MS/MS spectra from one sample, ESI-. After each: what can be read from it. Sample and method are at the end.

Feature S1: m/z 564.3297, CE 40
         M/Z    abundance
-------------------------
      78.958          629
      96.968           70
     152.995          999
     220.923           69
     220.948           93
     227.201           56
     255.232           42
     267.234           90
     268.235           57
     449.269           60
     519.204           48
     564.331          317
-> Probably LPS 21:1, C27H52NO9P, as [M-H]-. Observed at 633 s.
Annotated peaks: m/z 564.331 precursor; m/z 255.232 C16H31O2-; m/z 227.201 C14H27O2-; m/z 152.995 C3H6O5P-; m/z 96.968 H2O4P-; m/z 78.958 O3P-

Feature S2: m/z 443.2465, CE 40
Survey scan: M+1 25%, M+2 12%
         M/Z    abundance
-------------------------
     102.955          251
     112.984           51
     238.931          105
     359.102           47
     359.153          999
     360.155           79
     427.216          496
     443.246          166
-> Candidate ion formulas, none certain: C23H39O6S- 0.18. Observed at 637 s.

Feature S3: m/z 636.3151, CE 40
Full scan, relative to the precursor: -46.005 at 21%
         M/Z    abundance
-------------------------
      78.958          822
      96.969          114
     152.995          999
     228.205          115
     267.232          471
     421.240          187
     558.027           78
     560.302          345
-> No annotation. Observed at 639 s.

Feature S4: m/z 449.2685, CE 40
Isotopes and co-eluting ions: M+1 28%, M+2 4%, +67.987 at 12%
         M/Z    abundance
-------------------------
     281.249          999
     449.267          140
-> Ion formula probably C22H42O7P-. A better scan would help confirm this. Observed at 642 s.

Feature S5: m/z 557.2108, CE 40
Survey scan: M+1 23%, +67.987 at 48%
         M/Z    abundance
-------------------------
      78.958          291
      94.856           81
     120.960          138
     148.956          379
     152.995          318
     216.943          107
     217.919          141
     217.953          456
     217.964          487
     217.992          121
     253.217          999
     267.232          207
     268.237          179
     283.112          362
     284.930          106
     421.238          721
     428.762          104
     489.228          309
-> Candidate ion formulas, none certain: C24H39N4O5P2S- 0.32. Observed at 646 s.

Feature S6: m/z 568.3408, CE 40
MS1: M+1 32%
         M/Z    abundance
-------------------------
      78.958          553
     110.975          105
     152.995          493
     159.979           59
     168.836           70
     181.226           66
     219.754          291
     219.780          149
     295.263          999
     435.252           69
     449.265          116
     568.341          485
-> Ion formula probably C30H51NO7P-. Observed at 647 s.
Annotated peaks: m/z 568.341 precursor; m/z 435.252 C28H35O4-; m/z 295.263 C19H35O2-; m/z 159.979 C4H3NO4P-; m/z 152.995 C3H6O5P-; m/z 78.958 O3P-

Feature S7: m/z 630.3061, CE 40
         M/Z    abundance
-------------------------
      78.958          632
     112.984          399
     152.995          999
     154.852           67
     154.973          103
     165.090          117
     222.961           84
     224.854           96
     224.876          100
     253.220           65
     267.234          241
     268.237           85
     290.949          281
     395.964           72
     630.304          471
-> Ion formula probably C30H49NO11P-. The spectrum may be mixed. Observed at 653 s.
Annotated peaks: m/z 630.304 precursor; m/z 165.090 C10H13O2-; m/z 152.995 C3H6O5P-; m/z 78.958 O3P-

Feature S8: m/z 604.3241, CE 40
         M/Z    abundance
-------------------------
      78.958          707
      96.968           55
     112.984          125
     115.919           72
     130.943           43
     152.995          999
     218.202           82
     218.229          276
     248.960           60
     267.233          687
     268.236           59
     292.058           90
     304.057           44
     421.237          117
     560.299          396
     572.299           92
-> Ion formula probably C29H51NO10P-. The spectrum may be mixed. Observed at 654 s.
Annotated peaks: m/z 572.299 C28H47NO9P- (loss of CH4O); m/z 560.299 C27H47NO9P- (loss of C2H4O); m/z 421.237 C27H33O4-; m/z 304.057 C11H15NO7P-; m/z 152.995 C3H6O5P-; m/z 96.968 H2O4P-; m/z 78.958 O3P-

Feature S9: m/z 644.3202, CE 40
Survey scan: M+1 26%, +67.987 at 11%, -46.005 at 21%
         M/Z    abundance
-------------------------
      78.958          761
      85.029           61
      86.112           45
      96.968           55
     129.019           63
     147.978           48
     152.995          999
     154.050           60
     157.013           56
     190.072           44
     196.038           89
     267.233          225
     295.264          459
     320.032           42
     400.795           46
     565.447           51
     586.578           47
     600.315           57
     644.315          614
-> Ion formula probably C29H52NNaO11P-. Likely class: Glycerophospholipids. This ion alone may not settle the call. Observed at 658 s.
Annotated peaks: m/z 644.315 precursor; m/z 295.264 C19H35O2-; m/z 190.072 C7H12NO5-; m/z 157.013 C6H5O5-; m/z 154.050 C7H8NO3-; m/z 147.978 CH4NNaO4P-; m/z 129.019 C5H5O4-; m/z 96.968 H2O4P-; m/z 85.029 C4H5O2-; m/z 78.958 O3P-

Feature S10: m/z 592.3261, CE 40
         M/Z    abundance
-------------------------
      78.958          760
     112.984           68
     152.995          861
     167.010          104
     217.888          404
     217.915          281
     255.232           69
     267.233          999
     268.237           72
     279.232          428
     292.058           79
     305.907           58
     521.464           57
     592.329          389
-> C28H51NO10P-; most likely C28H52NO10P as [M-H]-. No structure assigned. The spectrum may be mixed. Observed at 659 s.
Chance of each structure for C28H52NO10P [M-H]-: CCCCCCCC=CCCCCCCCC(=O)OCC(O)COP(=O)(O)OCC(NC(=O)CCCC)C(=O)O, p=28%; CCCCCCCC=CCCCCCCCC(=O)NC(COP(=O)(O)OCC(O)COC(=O)CCCC)C(=O)O, p=7%; CCCCCCCCC=CCCCCCCCC(=O)OCC(O)COP(=O)(O)OCC(NC(=O)CCC)C(=O)O, p=5%; CCCCCCC=CCCCCCCCC(=O)OCC(O)COP(=O)(O)OCC(NC(=O)CCCCC)C(=O)O, p=3%; other, p=57%
Annotated peaks: m/z 292.058 C10H15NO7P-; m/z 279.232 C18H31O2-; m/z 267.233 C17H31O2-; m/z 255.232 C16H31O2-; m/z 167.010 C4H8O5P-; m/z 152.995 C3H6O5P-; m/z 78.958 O3P-

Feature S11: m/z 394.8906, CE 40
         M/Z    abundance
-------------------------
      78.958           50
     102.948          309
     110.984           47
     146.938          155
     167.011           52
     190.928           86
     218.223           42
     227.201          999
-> Reads as inorganic or metal-containing ion. A better scan would help confirm this. The spectrum may be mixed. Observed at 661 s.

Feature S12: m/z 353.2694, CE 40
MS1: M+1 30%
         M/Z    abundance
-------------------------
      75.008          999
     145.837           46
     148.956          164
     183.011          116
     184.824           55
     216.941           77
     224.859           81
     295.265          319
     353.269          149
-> Ion formula probably C21H37O4-. Observed at 665 s.
Annotated peaks: m/z 353.269 precursor; m/z 75.008 C2H3O3-

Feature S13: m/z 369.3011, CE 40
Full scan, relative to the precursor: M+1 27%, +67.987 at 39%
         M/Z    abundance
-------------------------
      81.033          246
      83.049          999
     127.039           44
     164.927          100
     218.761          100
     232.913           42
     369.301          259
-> C22H41O4-; most likely C22H42O4 as [M-H]-. No structure assigned. Observed at 666 s.
Chance of each structure for C22H42O4 [M-H]-: 6-hexadecoxy-6-oxohexanoic acid, CCCCCCCCCCCCCCCCOC(=O)CCCCC(=O)O, p=12%; Di(2-ethylhexyl) adipate, CCCCC(CC)COC(=O)CCCCC(=O)OCC(CC)CCCC, p=10%; 6-(14-methylpentadecoxy)-6-oxohexanoic acid, CC(C)CCCCCCCCCCCCCOC(=O)CCCCC(=O)O, p=6%; other, p=72%
Annotated peaks: m/z 369.301 precursor; m/z 127.039 C6H7O3-; m/z 83.049 C5H7O-; m/z 81.033 C5H5O-

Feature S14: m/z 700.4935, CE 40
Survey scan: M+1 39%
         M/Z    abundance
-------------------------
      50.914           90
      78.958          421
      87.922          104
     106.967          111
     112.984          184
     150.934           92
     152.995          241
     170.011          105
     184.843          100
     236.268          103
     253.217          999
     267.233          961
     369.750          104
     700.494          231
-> Ion formula C38H71NO8P-; adduct and structure open. A better scan would help confirm this. Observed at 669 s.

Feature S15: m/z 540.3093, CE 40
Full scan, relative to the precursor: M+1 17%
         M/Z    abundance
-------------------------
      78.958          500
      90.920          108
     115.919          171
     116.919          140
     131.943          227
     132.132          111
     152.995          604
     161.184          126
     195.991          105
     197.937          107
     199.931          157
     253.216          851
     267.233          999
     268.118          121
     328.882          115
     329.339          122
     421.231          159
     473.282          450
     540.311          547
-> Candidate ion formulas, none certain: C28H47NO7P- 0.87. Top candidate: [M-H]- of C28H48NO7P. If C28H47NO7P-: fragment formulas: 421.231 C20H38O7P-, 267.233 C17H31O2-, 253.216 C16H29O2-, 152.995 C3H6O5P-, 78.958 O3P-. Observed at 674 s.

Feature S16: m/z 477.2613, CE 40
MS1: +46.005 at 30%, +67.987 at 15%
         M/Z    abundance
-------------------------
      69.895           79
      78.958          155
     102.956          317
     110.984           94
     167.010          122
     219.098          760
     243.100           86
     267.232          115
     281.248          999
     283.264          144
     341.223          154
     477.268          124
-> Tentatively the lipid PA 20:1 (C23H43O8P, [M-H]-). Observed at 675 s.
Annotated peaks: m/z 341.223 C19H34O3P-; m/z 283.264 C18H35O2-; m/z 281.248 C18H33O2-; m/z 267.232 C17H31O2-; m/z 167.010 C4H8O5P-; m/z 110.984 CH4O4P-; m/z 78.958 O3P-

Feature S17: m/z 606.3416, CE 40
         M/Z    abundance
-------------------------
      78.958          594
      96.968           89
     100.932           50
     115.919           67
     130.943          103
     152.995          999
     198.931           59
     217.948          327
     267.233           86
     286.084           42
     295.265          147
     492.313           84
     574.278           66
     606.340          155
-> Tentatively CCCCCCC=CCCCCCCCC(=O)OCC(O)COP(=O)(O)OCC(NC(=O)CCCCCC)C(=O)O or a related isomer (C29H54NO10P, [M-H]-). The spectrum may be mixed. Observed at 676 s.
Annotated peaks: m/z 606.340 precursor; m/z 267.233 C17H31O2-; m/z 152.995 C3H6O5P-; m/z 96.968 H2O4P-; m/z 78.958 O3P-

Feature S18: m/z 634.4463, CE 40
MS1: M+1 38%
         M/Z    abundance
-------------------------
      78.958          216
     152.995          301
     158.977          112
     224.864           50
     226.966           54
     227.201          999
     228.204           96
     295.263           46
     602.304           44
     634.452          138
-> Tentatively the lipid PE 28:0 (C33H66NO8P, [M-H]-). Observed at 677 s.
Annotated peaks: m/z 295.263 C19H35O2-; m/z 227.201 C14H27O2-; m/z 152.995 C3H6O5P-; m/z 78.958 O3P-

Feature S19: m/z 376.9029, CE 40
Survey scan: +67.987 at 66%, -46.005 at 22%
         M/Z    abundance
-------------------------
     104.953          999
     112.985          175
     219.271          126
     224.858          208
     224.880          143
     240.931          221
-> Reads as inorganic or metal-containing ion. Observed at 679 s.

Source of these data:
Sample origin: Edwardsiella tarda
MS platform: Agilent 6470A
Strain: ATCC 15947
Time: 5 h
Treatment: control (no arginine)
Medium: M9 minimal medium
Material: Bacterial cells
Run details: sample source: Wild-type
Dataset: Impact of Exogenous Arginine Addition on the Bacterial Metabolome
